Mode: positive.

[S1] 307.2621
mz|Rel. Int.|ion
91.0541|100|C7H7+
92.0574|25|
198.2211|12|
251.0462|11|
214.2159|9|
199.2246|5|
134.0960|5|
215.2190|4|
123.1164|3|
Annotation: A weak lead: FA 18:3 ethyl ester, C20H34O2, [M+H]+. Confidence 0.60. Elutes at 18.7 min.

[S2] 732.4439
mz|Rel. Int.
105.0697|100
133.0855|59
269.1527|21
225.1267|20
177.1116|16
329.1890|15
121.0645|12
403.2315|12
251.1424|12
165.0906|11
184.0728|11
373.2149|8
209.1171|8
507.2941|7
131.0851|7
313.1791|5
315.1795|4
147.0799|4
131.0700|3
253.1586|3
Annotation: Fragments with one fitting formula: 133.0855 C6H13O3+, 131.0851 C10H11+, 121.0645 C8H9O+, 105.0697 C8H9+. Candidate ion formulas, none certain: C44H62NO8+ 0.35. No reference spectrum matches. Elutes at 18.1 min.

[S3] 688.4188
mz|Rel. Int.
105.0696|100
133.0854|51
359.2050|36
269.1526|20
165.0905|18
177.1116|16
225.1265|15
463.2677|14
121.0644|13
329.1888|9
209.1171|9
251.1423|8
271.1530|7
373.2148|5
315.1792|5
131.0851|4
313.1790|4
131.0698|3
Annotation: Fragments with one fitting formula: 133.0854 C6H13O3+, 121.0644 C8H9O+, 105.0696 C8H9+. Candidate ion formulas, none certain: C42H58NO7+ 0.41. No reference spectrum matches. Elutes at 18.4 min.

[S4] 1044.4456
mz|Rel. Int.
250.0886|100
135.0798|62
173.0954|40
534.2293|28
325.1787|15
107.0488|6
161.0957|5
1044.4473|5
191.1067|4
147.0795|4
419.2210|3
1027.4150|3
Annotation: Fragments with one fitting formula: 135.0798 C9H11O+, 107.0488 C7H7O+. No confident formula. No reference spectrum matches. Elutes at 18.9 min.

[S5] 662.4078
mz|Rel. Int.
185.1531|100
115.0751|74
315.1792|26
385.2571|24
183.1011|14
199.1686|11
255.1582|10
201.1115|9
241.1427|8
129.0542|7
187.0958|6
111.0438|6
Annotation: Candidate ion formulas, none certain: C33H60NO12+ 0.61. If right, neutral C33H56O12, [M+NH4]+. Under C33H60NO12+: peaks explained: 385.2571 C21H37O6+, 315.1792 C16H27O6+, 255.1582 C14H23O4+, 241.1427 C13H21O4+, 201.1115 C10H17O4+, 199.1686 C12H23O2+, 187.0958 C9H15O4+, 185.1531 C11H21O2+, 183.1011 C10H15O3+, 129.0542 C6H9O3+, 115.0751 C6H11O2+, 111.0438 C6H7O2+. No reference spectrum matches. Elutes at 18.2 min.

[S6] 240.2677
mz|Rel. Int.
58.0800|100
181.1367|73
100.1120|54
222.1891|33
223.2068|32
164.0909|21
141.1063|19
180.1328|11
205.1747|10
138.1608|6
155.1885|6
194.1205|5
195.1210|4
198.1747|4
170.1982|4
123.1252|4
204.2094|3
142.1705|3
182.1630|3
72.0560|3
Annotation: Best ion formula, uncertain: C16H34N+. Some main peaks are unassigned, so the spectrum may be mixed. Elutes at 18.9 min.

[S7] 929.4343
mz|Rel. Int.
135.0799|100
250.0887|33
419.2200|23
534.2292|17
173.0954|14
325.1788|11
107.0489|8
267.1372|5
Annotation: Fragments with one fitting formula: 135.0799 C9H11O+, 107.0489 C7H7O+. No confident formula. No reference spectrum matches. Elutes at 18.4 min.

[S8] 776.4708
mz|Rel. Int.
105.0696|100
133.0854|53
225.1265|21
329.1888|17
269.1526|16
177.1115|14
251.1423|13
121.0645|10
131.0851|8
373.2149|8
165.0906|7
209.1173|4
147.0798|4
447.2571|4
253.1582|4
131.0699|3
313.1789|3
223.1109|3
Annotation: Fragments with one fitting formula: 133.0854 C6H13O3+, 131.0851 C10H11+, 121.0645 C8H9O+, 105.0696 C8H9+. No confident formula. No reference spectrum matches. Elutes at 18.0 min.

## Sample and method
Organism: Homo sapiens
Mass spectrometer: LTQ Orbitrap Velos
Time: 0 h
Method: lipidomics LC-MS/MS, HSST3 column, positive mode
Material: primary lung fibroblasts
Treatment: icMERS-CoV infection
Project: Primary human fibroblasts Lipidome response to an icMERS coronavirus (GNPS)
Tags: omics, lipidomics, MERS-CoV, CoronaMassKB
